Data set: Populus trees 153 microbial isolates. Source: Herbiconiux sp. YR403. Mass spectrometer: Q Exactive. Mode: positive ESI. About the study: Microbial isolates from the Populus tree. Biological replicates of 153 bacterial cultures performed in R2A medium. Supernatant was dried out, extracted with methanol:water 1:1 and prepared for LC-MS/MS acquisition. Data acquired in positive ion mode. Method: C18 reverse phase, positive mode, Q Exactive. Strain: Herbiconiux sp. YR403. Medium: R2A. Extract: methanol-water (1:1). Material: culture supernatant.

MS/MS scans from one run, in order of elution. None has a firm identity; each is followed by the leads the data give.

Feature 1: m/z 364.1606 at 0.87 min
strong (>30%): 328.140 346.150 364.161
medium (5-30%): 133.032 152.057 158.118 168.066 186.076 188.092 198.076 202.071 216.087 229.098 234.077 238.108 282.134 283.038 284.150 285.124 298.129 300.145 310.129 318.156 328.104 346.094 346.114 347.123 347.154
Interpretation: Formula candidates: C15H26NO9+ 0.90. Top candidate: [M+H]+ of C15H25NO9. Precursor loses H2O to 346.150, 2 H2O to 328.140, CH2O2 to 318.156, CH2O2 + H2O to 300.145. Low-mass fragments fit 168.066 C8H10NO3+, 158.118 C8H16NO2+.

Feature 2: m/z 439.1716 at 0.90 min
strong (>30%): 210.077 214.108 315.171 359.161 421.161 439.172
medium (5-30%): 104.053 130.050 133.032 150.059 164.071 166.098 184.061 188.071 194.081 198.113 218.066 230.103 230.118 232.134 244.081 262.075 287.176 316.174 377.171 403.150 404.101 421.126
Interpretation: Tentative composition C20H27N2O9+.

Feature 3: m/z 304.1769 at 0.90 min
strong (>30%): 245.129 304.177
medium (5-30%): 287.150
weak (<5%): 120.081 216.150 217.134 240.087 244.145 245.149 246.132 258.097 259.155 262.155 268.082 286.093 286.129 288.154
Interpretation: [M+H]+ of C15H21N5O2; probably N=C(N)NCCCC1NC(=O)C(Cc2ccccc2)NC1=O or a near isomer. Likely class: Carboxylic acids and derivatives.
Chance of each structure for C15H21N5O2 [M+H]+: N=C(N)NCCCC1NC(=O)C(Cc2ccccc2)NC1=O: 0.73; something else: 0.27

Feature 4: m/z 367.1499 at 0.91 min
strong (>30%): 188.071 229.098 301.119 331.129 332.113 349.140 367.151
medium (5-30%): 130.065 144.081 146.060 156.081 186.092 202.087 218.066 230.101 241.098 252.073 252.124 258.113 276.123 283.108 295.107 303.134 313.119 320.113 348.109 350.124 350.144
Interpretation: [M+H]+ of C17H22N2O7; probably 1-beta-D-Glucopyranosyl-L-tryptophan, NC(Cc1cn(C2OC(CO)C(O)C(O)C2O)c2ccccc12)C(=O)O or a near isomer.
Chance of each structure for C17H22N2O7 [M+H]+: Tryptophan 2-C-mannoside, NC(Cc1c(C2OC(CO)C(O)C(O)C2O)[nH]c2ccccc12)C(=O)O: 0.30; 1-beta-D-Glucopyranosyl-L-tryptophan, NC(Cc1cn(C2OC(CO)C(O)C(O)C2O)c2ccccc12)C(=O)O: 0.22; O=C(O)C1Cc2c([nH]c3ccccc23)C(C(O)C(O)C(O)C(O)CO)N1: 0.03; something else: 0.45

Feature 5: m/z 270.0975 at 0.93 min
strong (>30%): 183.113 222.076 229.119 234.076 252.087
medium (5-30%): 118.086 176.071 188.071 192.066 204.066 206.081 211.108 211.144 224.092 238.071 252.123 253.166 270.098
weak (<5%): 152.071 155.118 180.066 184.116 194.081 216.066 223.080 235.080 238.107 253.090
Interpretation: C12H16NO6+; most likely C12H15NO6 as [M+H]+. No structure assigned.

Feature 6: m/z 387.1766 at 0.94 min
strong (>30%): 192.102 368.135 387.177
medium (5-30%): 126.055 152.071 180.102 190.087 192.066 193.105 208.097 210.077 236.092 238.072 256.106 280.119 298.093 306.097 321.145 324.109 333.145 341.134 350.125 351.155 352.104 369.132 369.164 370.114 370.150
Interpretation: Formula candidates: C17H27N2O8+ 0.77. Top candidate: [M+H]+ of C17H26N2O8. Precursor loses 2 H2O to 351.155, 3 H2O to 333.145. Low-mass fragments fit 152.071 C8H10NO2+.

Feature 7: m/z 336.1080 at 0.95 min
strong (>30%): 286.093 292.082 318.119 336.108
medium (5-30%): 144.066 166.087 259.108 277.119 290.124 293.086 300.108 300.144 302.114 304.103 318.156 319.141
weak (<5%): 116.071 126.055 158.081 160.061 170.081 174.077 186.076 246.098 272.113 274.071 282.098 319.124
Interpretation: Tentative composition C16H18NO7+. This ion alone may not settle the call.

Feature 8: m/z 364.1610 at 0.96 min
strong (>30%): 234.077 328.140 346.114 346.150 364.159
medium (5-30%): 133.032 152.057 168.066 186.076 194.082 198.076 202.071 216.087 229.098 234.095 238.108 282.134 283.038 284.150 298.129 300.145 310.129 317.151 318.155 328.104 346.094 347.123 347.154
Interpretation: Precursor loses H2O to 346.150, 2 H2O to 328.140, CH2O2 to 318.155, CH2O2 + H2O to 300.145. Low-mass fragments fit 168.066 C8H10NO3+.

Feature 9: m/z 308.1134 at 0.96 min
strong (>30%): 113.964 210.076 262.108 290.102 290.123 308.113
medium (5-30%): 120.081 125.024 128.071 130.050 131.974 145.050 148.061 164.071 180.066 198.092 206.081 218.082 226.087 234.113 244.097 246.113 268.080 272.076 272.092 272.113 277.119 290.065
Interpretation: Composition C15H18NO6+; not identified further.

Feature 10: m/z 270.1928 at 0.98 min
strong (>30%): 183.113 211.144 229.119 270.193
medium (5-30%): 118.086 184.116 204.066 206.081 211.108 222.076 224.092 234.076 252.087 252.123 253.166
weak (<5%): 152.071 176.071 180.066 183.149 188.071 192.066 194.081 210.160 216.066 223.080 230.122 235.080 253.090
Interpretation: C12H24N5O2+; most likely C12H23N5O2 as [M+H]+. No structure assigned. A better scan would help confirm this.
Chance of each structure for C12H23N5O2 [M+H]+: cyclo(L-Leu-Arg), CC(C)CC1NC(=O)C(CCCNC(=N)N)NC1=O: 0.22; something else: 0.78

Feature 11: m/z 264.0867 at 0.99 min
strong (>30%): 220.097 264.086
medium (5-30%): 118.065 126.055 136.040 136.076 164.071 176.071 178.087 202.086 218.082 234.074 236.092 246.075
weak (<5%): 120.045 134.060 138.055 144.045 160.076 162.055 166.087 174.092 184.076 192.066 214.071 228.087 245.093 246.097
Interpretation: Tentatively CCC1(O)C(=O)OCc2c1cc1n(c2=O)CCC1=O or a related isomer (C13H13NO5, [M+H]+).
Chance of each structure for C13H13NO5 [M+H]+: CCC1(O)C(=O)OCc2c1cc1n(c2=O)CCC1=O: 0.16; CC1(O)CC(=O)OCc2c1cc1n(c2=O)CCC1=O: 0.04; something else: 0.80

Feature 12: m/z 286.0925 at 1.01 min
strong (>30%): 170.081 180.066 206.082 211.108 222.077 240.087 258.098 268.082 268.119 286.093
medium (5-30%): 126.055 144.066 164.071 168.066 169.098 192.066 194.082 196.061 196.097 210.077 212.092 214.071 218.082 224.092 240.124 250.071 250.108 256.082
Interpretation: Composition C12H16NO7+; not identified further.

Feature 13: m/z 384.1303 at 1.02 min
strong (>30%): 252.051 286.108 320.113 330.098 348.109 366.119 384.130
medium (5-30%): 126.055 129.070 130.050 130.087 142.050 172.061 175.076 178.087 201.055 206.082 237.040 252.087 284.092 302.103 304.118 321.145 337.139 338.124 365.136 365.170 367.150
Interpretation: C17H22NO9+; most likely C17H21NO9 as [M+H]+. No structure assigned.

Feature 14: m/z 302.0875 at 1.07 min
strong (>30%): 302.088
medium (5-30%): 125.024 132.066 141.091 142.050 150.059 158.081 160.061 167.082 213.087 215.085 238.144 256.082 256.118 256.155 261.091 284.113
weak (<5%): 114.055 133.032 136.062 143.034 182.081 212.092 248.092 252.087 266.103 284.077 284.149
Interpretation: Tentative composition C12H16NO8+.

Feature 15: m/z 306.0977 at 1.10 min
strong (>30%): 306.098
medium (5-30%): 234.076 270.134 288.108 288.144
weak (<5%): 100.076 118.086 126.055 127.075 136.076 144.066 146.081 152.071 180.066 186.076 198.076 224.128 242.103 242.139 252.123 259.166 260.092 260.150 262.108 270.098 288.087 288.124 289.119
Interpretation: Precursor loses H2O to 288.087, CO2 to 262.108, CH2O2 to 260.092. Low-mass fragments fit 152.071 C8H10NO2+, 144.066 C6H10NO3+, 136.076 C8H10NO+, 127.075 C7H11O2+, 118.086 C5H12NO2+, 100.076 C5H10NO+. Possible markers: 136.076 (tyrosine immonium).

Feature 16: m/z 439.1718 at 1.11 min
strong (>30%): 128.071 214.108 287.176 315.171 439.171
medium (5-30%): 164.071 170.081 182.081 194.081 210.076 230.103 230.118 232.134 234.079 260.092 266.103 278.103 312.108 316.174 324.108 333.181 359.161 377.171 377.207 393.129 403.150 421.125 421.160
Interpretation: Tentative composition C20H27N2O9+.

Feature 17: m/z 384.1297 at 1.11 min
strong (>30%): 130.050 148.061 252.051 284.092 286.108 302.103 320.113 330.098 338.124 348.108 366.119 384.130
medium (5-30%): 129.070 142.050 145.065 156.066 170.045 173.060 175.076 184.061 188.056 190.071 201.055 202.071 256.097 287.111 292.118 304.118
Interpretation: C17H22NO9+; most likely C17H21NO9 as [M+H]+. No structure assigned.

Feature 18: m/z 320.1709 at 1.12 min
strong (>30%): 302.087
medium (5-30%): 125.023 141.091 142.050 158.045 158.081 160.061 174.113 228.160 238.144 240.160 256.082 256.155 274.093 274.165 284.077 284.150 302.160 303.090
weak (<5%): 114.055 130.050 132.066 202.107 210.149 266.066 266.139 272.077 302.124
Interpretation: Tentative composition C14H26NO7+.

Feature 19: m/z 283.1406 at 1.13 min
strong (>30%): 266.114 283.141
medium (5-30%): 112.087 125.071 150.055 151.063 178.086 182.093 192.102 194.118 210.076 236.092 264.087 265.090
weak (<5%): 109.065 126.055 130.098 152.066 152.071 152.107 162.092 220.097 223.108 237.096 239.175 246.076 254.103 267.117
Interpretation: C12H19N4O4+; most likely C12H18N4O4 as [M+H]+. No structure assigned. A better scan would help confirm this.
